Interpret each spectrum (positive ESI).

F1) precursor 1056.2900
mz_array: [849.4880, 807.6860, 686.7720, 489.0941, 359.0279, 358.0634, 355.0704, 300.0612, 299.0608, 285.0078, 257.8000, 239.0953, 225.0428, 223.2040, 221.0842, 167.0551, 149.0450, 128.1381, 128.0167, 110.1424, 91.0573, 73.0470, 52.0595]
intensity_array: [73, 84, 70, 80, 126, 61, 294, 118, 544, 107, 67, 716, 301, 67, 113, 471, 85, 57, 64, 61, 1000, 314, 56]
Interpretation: Likely siloxane background ion. Estimated probability 0.95. It comes off at 10.7 min.

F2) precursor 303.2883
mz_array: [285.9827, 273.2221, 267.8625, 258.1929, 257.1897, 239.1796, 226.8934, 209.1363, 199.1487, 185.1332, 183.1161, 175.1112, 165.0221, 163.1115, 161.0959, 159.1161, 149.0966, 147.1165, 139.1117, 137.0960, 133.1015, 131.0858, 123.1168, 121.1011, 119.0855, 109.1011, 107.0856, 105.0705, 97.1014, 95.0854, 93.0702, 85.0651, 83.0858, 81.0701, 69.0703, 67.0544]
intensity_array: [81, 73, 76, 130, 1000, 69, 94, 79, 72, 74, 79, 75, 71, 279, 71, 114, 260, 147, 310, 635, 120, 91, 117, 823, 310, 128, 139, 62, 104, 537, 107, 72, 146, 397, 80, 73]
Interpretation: Ion formula C18H39O3+; adduct and structure open. This ion alone may not settle the call. It comes off at 5.5 min.

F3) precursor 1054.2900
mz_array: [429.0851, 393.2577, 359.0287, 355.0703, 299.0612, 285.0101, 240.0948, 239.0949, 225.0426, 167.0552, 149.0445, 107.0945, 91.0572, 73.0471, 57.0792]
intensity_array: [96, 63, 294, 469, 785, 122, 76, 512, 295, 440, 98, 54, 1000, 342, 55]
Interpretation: Likely siloxane background ion. Estimated probability 0.95. It comes off at 10.8 min.

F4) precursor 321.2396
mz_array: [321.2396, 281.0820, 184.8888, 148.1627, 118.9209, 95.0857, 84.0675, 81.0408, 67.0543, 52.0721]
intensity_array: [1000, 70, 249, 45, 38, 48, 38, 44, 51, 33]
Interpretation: Ion formula C18H34NaO3+; adduct and structure open. This ion alone may not settle the call. It comes off at 6.5 min.

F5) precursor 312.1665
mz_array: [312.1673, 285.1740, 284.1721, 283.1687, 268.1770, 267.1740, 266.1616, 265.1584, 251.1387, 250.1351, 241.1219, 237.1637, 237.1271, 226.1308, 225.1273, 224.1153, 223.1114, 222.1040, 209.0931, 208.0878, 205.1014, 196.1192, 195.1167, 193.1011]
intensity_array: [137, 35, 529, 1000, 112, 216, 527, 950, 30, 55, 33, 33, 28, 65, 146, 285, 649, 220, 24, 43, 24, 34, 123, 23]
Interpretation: Tentative composition C20H23O3+. What was isolated is the M+1 isotope of that ion. Estimated probability 0.88. It comes off at 6.3 min.

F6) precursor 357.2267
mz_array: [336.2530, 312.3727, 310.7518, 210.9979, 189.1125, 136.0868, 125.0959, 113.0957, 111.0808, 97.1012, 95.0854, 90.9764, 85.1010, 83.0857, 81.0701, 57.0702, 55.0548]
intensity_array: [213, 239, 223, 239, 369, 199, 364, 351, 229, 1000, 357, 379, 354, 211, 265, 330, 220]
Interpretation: Low-mass fragments fit 136.0868 C7H10N3+, 125.0959 C8H13O+, 113.0957 C7H13O+, 111.0808 C7H11O+, 97.1012 C7H13+, 95.0854 C7H11+, 85.1010 C6H13+, 83.0857 C6H11+, 81.0701 C6H9+, 57.0702 C4H9+. No formula scored well. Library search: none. It comes off at 5.6 min.

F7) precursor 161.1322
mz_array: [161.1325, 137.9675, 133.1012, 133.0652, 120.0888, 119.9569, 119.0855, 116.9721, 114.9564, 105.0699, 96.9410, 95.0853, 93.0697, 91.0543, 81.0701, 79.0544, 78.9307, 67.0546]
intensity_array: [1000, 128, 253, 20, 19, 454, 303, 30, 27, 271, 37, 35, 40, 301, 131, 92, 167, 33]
label: ["precursor", null, "C10H13+ (loss of C2H4)", null, null, null, "C9H11+ (loss of C3H6)", null, null, "C8H9+ (loss of C4H8)", null, "C7H11+ (loss of C5H6)", "C7H9+ (loss of C5H8)", "C7H7+ (loss of C5H10)", "C6H9+ (loss of C6H8)", "C6H7+ (loss of C6H10)", null, "C5H7+ (loss of C7H10)"]
Interpretation: Ion formula C12H17+; adduct and structure open. Estimated probability 1.00. It comes off at 6.5 min.

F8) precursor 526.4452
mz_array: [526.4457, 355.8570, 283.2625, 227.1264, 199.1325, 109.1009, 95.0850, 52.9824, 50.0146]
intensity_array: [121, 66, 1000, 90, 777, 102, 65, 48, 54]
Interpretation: Tentative formulas, best first: C31H60NO5+ 0.89. Assuming C31H60NO5+: fragment formulas: 283.2625 C18H35O2+, 199.1325 C11H19O3+, 109.1009 C8H13+, 95.0850 C7H11+. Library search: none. It comes off at 7.7 min.

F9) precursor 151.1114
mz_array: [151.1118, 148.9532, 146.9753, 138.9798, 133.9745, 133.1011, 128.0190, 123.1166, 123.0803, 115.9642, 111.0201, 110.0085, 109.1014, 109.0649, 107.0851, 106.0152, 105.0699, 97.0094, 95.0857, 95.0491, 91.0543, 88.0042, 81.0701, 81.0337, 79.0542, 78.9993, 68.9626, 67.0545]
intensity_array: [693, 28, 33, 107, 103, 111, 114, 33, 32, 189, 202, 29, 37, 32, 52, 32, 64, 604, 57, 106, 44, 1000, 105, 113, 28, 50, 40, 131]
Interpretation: Ion formula C10H15O+; adduct and structure open. May be an in-source fragment. Some main peaks are unassigned, so the spectrum may be mixed. It comes off at 6.2 min.

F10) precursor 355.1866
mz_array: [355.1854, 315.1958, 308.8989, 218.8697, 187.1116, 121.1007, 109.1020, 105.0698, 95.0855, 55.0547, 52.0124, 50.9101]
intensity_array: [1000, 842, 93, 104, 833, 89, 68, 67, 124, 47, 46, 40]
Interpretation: Low-mass fragments fit 121.1007 C9H13+, 105.0698 C8H9+, 95.0855 C7H11+. No formula scored well. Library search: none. It comes off at 6.0 min.

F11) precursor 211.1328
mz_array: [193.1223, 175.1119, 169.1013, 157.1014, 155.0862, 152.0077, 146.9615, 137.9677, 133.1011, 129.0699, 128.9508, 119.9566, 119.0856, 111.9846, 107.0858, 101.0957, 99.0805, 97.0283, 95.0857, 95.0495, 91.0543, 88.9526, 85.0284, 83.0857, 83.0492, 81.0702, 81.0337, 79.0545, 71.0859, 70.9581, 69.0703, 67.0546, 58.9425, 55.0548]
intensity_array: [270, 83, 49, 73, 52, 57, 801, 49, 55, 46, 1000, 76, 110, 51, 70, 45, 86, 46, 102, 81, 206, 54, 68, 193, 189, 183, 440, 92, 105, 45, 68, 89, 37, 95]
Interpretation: C12H19O3+; most likely C12H18O3 as [M+H]+. No structure assigned. It comes off at 6.0 min.

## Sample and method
Instrument: Q Exactive
Preparation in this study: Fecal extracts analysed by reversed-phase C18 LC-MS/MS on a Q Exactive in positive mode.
Run type: medium control
Study: ONR Primary - Rat - fecal
MassIVE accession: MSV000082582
